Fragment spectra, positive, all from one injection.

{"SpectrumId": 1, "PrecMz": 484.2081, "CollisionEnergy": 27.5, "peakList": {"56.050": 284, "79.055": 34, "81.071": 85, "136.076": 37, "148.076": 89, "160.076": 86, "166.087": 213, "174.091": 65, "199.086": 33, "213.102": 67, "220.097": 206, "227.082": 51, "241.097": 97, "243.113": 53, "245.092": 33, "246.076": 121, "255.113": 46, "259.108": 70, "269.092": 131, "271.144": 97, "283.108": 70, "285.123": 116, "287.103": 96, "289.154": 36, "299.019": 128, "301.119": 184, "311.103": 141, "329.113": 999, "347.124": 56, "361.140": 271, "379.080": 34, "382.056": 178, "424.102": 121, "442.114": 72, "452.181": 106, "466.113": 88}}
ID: Ion formula probably C25H30N3O7+.
Annotated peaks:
452.181 C24H26N3O6+ (loss of CH4O)
361.140 C18H21N2O6+ (loss of C7H9NO)
347.124 C17H19N2O6+ (loss of C8H11NO)
329.113 C17H17N2O5+ (loss of C8H13NO2)
311.103 C17H15N2O4+ (loss of C8H15NO3)
301.119 C16H17N2O4+ (loss of C9H13NO3)
287.103 C15H15N2O4+ (loss of C10H15NO3)
285.123 C16H17N2O3+ (loss of C9H13NO4)
283.108 C16H15N2O3+
271.144 C16H19N2O2+
269.092 C15H13N2O3+
259.108 C14H15N2O3+
255.113 C15H15N2O2+
246.076 C13H12NO4+
243.113 C14H15N2O2+
241.097 C14H13N2O2+
227.082 C13H11N2O2+
220.097 C12H14NO3+
213.102 C13H13N2O+
174.091 C11H12NO+
166.087 C9H12NO2+
160.076 C10H10NO+
148.076 C9H10NO+
81.071 C6H9+
56.050 C3H6N+

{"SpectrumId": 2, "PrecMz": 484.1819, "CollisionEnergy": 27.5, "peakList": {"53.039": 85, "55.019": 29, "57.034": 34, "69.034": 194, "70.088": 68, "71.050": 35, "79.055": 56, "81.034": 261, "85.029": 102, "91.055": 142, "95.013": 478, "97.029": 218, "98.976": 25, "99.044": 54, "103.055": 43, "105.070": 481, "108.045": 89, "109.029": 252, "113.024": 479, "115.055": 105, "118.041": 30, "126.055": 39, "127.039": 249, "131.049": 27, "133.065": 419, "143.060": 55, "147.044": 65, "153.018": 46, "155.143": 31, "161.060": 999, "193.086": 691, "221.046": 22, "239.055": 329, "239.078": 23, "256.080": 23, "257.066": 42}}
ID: Ion formula probably C22H30NO11+.
Annotated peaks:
257.066 C11H13O7+
239.055 C11H11O6+
193.086 C11H13O3+
161.060 C10H9O2+
153.018 C7H5O4+
147.044 C9H7O2+
133.065 C9H9O+
127.039 C6H7O3+
115.055 C9H7+
113.024 C5H5O3+
109.029 C6H5O2+
108.045 C6H6NO+
105.070 C8H9+
103.055 C8H7+
99.044 C5H7O2+
97.029 C5H5O2+
95.013 C5H3O2+
91.055 C7H7+
85.029 C4H5O2+
81.034 C5H5O+
79.055 C6H7+
69.034 C4H5O+
53.039 C4H5+

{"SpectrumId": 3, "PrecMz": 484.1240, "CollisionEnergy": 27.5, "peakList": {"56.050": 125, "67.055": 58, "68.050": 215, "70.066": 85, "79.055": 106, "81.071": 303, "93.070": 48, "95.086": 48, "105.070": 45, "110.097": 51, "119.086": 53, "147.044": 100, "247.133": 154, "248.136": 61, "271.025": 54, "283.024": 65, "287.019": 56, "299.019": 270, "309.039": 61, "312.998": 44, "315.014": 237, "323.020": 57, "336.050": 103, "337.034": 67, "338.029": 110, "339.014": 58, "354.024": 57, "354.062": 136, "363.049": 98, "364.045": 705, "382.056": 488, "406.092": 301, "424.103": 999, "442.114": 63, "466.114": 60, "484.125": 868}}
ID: Mass differences fit C2H4O2 to 424.103. Tentative formulas, best first: C24H22NO10+ (score 0.90, explains 74%). Under C24H22NO10+: fragments: 466.114 C24H20NO9+, 442.114 C22H20NO9+, 424.103 C22H18NO8+, 406.092 C22H16NO7+, 382.056 C19H12NO8+, 364.045 C19H10NO7+, 354.062 C18H12NO7+, 336.050 C18H10NO6+, 309.039 C17H9O6+, 147.044 C9H7O2+, 119.086 C9H11+, 110.097 C7H12N+, 105.070 C8H9+, 95.086 C7H11+, 93.070 C7H9+, 81.071 C6H9+, 79.055 C6H7+, 70.066 C4H8N+, 68.050 C4H6N+, 67.055 C5H7+, 56.050 C3H6N+.

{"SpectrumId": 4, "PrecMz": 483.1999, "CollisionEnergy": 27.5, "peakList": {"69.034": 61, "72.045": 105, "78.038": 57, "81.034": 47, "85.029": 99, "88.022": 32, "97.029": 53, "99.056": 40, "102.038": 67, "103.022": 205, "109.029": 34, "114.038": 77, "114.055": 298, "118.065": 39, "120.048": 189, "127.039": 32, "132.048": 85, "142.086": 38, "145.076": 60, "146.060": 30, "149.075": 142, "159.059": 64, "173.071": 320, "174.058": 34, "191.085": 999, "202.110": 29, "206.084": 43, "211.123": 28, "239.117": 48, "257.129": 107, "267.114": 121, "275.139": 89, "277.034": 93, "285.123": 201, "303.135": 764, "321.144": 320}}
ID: Fragments with one fitting formula: 145.076 C9H9N2+, 114.055 C5H8NO2+, 97.029 C5H5O2+.

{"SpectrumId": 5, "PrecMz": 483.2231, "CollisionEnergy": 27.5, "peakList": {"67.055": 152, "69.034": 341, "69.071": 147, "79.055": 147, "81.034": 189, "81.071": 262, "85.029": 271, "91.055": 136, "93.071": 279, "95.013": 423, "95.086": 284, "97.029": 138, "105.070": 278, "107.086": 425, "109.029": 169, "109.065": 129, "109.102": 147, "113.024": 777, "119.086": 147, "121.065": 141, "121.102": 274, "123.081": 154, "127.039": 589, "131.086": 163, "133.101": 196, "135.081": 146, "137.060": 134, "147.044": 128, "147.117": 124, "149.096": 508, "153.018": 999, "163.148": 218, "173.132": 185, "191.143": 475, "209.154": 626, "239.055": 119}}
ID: Tentative formulas, best first: C24H35O10+ (score 0.59, explains 74%). If right, neutral C24H34O10, [M+H]+. Under C24H35O10+: fragments: 239.055 C11H11O6+, 209.154 C13H21O2+, 191.143 C13H19O+, 173.132 C13H17+, 163.148 C12H19+, 153.018 C7H5O4+, 149.096 C10H13O+, 147.117 C11H15+, 147.044 C9H7O2+, 137.060 C8H9O2+, 135.081 C9H11O+, 133.101 C10H13+, 131.086 C10H11+, 127.039 C6H7O3+, 123.081 C8H11O+, 121.102 C9H13+, 121.065 C8H9O+, 119.086 C9H11+, 113.024 C5H5O3+, 109.102 C8H13+, 109.065 C7H9O+, 109.029 C6H5O2+, 107.086 C8H11+, 105.070 C8H9+, 97.029 C5H5O2+, 95.086 C7H11+, 95.013 C5H3O2+, 93.071 C7H9+, 91.055 C7H7+, 85.029 C4H5O2+, 81.071 C6H9+, 81.034 C5H5O+, 79.055 C6H7+, 69.071 C5H9+, 69.034 C4H5O+, 67.055 C5H7+.

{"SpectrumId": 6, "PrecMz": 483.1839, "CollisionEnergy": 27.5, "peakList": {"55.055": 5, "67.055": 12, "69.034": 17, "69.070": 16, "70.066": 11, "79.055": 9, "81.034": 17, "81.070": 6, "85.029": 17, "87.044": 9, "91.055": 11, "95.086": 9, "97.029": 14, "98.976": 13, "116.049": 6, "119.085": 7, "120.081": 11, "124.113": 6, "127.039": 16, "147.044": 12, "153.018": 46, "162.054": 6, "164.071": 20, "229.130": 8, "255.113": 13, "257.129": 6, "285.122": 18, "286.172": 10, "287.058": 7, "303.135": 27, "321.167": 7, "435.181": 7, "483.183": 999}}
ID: Mass differences fit CH4S to 435.181. Fragments with one fitting formula: 127.039 C6H7O3+, 124.113 C8H14N+, 120.081 C8H10N+, 116.049 C8H6N+, 97.029 C5H5O2+, 91.055 C7H7+, 87.044 C4H7O2+, 85.029 C4H5O2+, 81.070 C6H9+, 81.034 C5H5O+, 69.070 C5H9+.

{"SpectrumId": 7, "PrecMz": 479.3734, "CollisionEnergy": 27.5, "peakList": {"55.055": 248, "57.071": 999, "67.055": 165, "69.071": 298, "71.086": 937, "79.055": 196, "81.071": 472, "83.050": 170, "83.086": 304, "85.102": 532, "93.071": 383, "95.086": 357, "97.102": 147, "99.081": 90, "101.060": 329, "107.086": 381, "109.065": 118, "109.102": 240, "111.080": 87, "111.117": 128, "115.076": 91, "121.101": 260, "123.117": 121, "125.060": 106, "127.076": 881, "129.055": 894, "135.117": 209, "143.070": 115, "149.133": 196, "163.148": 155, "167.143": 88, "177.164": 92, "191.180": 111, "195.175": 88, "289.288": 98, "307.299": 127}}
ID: Fragments with one fitting formula: 167.143 C11H19O+, 163.148 C12H19+, 149.133 C11H17+, 143.070 C7H11O3+, 135.117 C10H15+, 129.055 C6H9O3+, 127.076 C7H11O2+, 125.060 C7H9O2+, 123.117 C9H15+, 121.101 C9H13+, 115.076 C6H11O2+, 111.117 C8H15+, 111.080 C7H11O+, 109.102 C8H13+, 109.065 C7H9O+, 107.086 C8H11+, 101.060 C5H9O2+, 99.081 C6H11O+, 97.102 C7H13+, 95.086 C7H11+, 83.050 C5H7O+.

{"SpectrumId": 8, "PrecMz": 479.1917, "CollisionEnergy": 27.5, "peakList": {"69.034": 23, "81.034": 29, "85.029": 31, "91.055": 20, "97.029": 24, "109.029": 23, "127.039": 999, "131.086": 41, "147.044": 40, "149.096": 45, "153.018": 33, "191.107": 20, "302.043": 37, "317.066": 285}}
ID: Ion formula probably C24H31O10+.
Annotated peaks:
317.066 C16H13O7+ (loss of C8H18O3)
149.096 C10H13O+
147.044 C9H7O2+
131.086 C10H11+
127.039 C6H7O3+

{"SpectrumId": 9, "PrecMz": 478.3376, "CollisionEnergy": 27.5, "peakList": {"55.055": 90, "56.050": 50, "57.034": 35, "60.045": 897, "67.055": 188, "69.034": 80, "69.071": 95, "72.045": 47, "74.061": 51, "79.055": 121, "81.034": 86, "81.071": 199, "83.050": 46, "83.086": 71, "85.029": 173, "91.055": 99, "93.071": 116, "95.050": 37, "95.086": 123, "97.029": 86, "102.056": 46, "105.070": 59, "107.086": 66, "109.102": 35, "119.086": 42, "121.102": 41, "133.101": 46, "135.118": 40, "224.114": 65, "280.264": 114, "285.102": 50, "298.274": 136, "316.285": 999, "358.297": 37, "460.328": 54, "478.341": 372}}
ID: Ion C24H48NO8+, likely [M+H]+ of C24H47NO8; structure open.
Annotated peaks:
478.341 precursor
460.328 C24H46NO7+ (loss of H2O)
316.285 C18H38NO3+ (loss of C6H10O5)
298.274 C18H36NO2+ (loss of C6H12O6)
280.264 C18H34NO+ (loss of C6H14O7)
224.114 C8H18NO6+
135.118 C10H15+
133.101 C10H13+
121.102 C9H13+
119.086 C9H11+
107.086 C8H11+
105.070 C8H9+
102.056 C4H8NO2+
97.029 C5H5O2+
95.086 C7H11+
93.071 C7H9+
91.055 C7H7+
85.029 C4H5O2+
83.086 C6H11+
83.050 C5H7O+
81.071 C6H9+
81.034 C5H5O+
79.055 C6H7+
74.061 C3H8NO+
72.045 C3H6NO+
69.071 C5H9+
69.034 C4H5O+
67.055 C5H7+
60.045 C2H6NO+
56.050 C3H6N+
55.055 C4H7+

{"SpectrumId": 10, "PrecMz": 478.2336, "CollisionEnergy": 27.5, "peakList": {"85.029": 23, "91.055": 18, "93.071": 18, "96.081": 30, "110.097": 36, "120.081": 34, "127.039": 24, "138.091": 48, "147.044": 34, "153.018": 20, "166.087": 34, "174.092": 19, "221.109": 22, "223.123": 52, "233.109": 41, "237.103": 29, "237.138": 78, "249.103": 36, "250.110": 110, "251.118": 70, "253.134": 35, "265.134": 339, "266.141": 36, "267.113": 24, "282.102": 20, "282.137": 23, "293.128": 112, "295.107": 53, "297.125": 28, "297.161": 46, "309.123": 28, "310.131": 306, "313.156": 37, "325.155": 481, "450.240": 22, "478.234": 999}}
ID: Ion C27H32N3O5+, likely [M+H]+ of C27H31N3O5; structure open.
Annotated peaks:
478.234 precursor
450.240 C26H32N3O4+ (loss of CO)
325.155 C19H21N2O3+ (loss of C8H11NO2)
310.131 C18H18N2O3+•
309.123 C18H17N2O3+ (loss of C9H15NO2)
297.161 C18H21N2O2+ (loss of C9H11NO3)
297.125 C17H17N2O3+ (loss of C10H15NO2)
295.107 C17H15N2O3+ (loss of C10H17NO2)
293.128 C18H17N2O2+ (loss of C9H15NO3)
267.113 C16H15N2O2+
265.134 C17H17N2O+
253.134 C16H17N2O+
251.118 C16H15N2O+
250.110 C16H14N2O+•
249.103 C16H13N2O+
237.138 C16H17N2+
237.103 C15H13N2O+
223.123 C15H15N2+
221.109 C15H13N2+
166.087 C9H12NO2+
153.018 C7H5O4+
147.044 C9H7O2+
138.091 C8H12NO+
127.039 C6H7O3+
120.081 C8H10N+
110.097 C7H12N+
96.081 C6H10N+
85.029 C4H5O2+

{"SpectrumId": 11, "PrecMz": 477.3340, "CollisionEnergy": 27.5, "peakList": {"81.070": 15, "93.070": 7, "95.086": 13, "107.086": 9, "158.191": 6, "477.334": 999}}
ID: Ion formula probably C30H46NaO3+.
Annotated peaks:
477.334 precursor
107.086 C8H11+
95.086 C7H11+
93.070 C7H9+
81.070 C6H9+

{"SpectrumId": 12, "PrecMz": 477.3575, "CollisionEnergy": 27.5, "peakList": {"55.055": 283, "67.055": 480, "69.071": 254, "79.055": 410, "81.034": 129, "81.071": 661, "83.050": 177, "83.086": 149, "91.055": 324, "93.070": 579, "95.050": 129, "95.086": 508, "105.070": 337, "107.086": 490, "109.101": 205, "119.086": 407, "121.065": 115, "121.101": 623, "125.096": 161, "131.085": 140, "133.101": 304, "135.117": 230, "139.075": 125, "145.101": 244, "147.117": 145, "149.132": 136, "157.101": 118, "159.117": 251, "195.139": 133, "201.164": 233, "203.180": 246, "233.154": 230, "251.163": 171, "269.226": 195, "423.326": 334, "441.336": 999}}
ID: Ion C29H49O5+, likely [M+H]+ of C29H48O5; structure open.
Annotated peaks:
441.336 C29H45O3+ (loss of 2 H2O)
423.326 C29H43O2+ (loss of 3 H2O)
269.226 C20H29+
233.154 C15H21O2+
203.180 C15H23+
201.164 C15H21+
195.139 C12H19O2+
159.117 C12H15+
157.101 C12H13+
149.132 C11H17+
147.117 C11H15+
145.101 C11H13+
139.075 C8H11O2+
135.117 C10H15+
133.101 C10H13+
131.085 C10H11+
125.096 C8H13O+
121.101 C9H13+
121.065 C8H9O+
119.086 C9H11+
109.101 C8H13+
107.086 C8H11+
105.070 C8H9+
95.086 C7H11+
95.050 C6H7O+
93.070 C7H9+
91.055 C7H7+
83.086 C6H11+
83.050 C5H7O+
81.071 C6H9+
81.034 C5H5O+
79.055 C6H7+
69.071 C5H9+
67.055 C5H7+
55.055 C4H7+

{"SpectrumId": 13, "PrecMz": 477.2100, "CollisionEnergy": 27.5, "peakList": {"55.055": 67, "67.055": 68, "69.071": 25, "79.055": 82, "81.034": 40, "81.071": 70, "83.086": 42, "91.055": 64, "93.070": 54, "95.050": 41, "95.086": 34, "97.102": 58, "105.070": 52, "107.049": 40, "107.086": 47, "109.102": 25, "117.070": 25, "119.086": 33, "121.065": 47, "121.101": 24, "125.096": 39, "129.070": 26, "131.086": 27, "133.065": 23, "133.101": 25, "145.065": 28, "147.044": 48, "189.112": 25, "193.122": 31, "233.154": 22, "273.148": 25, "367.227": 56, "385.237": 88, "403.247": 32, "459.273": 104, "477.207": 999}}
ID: Fragments with one fitting formula: 145.065 C10H9O+, 133.101 C10H13+, 133.065 C9H9O+, 131.086 C10H11+, 129.070 C10H9+, 125.096 C8H13O+, 121.101 C9H13+, 121.065 C8H9O+, 119.086 C9H11+, 117.070 C9H9+, 109.102 C8H13+, 107.086 C8H11+, 107.049 C7H7O+, 105.070 C8H9+, 97.102 C7H13+, 95.050 C6H7O+, 93.070 C7H9+, 91.055 C7H7+.

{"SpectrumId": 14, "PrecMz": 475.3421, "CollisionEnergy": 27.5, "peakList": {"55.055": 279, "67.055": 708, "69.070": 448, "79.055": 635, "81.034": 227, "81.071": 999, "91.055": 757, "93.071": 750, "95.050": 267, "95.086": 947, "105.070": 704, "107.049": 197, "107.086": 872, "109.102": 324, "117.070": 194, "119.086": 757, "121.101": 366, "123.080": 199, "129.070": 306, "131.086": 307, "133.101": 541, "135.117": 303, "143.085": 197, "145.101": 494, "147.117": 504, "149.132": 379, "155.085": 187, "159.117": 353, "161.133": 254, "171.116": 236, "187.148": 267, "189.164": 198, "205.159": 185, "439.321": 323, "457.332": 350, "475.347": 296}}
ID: Ion formula probably C29H47O5+.
Annotated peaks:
475.347 precursor
457.332 C29H45O4+ (loss of H2O)
439.321 C29H43O3+ (loss of 2 H2O)
205.159 C14H21O+
189.164 C14H21+
187.148 C14H19+
161.133 C12H17+
159.117 C12H15+
155.085 C12H11+
149.132 C11H17+
147.117 C11H15+
145.101 C11H13+
135.117 C10H15+
133.101 C10H13+
131.086 C10H11+
129.070 C10H9+
123.080 C8H11O+
121.101 C9H13+
119.086 C9H11+
117.070 C9H9+
109.102 C8H13+
107.086 C8H11+
107.049 C7H7O+
105.070 C8H9+
95.086 C7H11+
95.050 C6H7O+
93.071 C7H9+
91.055 C7H7+
81.071 C6H9+
81.034 C5H5O+
79.055 C6H7+
69.070 C5H9+
67.055 C5H7+
55.055 C4H7+

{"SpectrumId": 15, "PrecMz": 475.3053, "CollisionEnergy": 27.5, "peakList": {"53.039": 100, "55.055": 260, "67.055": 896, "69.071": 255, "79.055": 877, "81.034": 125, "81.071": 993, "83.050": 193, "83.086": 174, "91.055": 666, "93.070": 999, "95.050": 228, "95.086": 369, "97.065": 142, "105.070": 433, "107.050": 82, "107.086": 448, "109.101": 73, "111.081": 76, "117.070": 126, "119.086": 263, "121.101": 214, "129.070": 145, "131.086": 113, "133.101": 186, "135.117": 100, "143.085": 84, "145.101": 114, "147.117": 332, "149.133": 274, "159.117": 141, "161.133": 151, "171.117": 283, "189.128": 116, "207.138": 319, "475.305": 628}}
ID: Ion formula probably C28H43O6+.
Annotated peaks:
475.305 precursor
207.138 C13H19O2+
189.128 C13H17O+
171.117 C13H15+
161.133 C12H17+
159.117 C12H15+
149.133 C11H17+
147.117 C11H15+
145.101 C11H13+
143.085 C11H11+
135.117 C10H15+
133.101 C10H13+
131.086 C10H11+
129.070 C10H9+
121.101 C9H13+
119.086 C9H11+
117.070 C9H9+
111.081 C7H11O+
109.101 C8H13+
107.086 C8H11+
107.050 C7H7O+
105.070 C8H9+
97.065 C6H9O+
95.086 C7H11+
95.050 C6H7O+
93.070 C7H9+
91.055 C7H7+
83.086 C6H11+
83.050 C5H7O+
81.071 C6H9+
81.034 C5H5O+
79.055 C6H7+
69.071 C5H9+
67.055 C5H7+
55.055 C4H7+
53.039 C4H5+

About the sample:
Source given for the study: Punica granatum
MS platform: Q Exactive
Title: Reference metabolome of Punica granatum, several tissues, redundant spectra removed
